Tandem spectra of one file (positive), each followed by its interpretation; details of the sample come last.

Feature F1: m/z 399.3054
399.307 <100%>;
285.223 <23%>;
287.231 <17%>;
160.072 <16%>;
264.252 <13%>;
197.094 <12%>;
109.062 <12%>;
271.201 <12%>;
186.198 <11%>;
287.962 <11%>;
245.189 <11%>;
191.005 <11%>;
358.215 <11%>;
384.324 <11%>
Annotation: Ion formula probably C28H40Na+. Another ion of the same compound would help confirm this. Much of the strong signal is not assigned to this ion. tR 6.9 min.

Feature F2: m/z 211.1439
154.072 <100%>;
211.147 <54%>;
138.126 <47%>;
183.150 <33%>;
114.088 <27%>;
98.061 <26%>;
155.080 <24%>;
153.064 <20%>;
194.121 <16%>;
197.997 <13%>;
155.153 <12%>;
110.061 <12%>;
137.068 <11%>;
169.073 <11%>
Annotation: Composition C11H19N2O2+; not identified further. tR 13.9 min.

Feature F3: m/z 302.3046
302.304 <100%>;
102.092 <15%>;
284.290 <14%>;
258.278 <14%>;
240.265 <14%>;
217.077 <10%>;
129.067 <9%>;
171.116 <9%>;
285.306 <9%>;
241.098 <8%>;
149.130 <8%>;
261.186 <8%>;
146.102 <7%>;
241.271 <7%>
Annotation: Ion formula probably C18H40NO2+. tR 14.2 min.

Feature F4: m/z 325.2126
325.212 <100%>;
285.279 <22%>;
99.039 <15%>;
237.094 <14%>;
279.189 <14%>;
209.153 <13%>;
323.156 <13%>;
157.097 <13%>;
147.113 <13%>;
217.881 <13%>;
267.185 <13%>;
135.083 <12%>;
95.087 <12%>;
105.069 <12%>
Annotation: Low-mass fragments fit 95.087 C7H11+. tR 18.5 min.

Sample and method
Acquired on: maXis
Study design: Bacteria isolated from several cave sites were profiled by untargeted LC-MS/MS metabolomics. Samples were run on multi-well plates together with blank and wash runs.
Sample metadata: run type: blank
Study: Cave Bacteria Metabolic Profiling
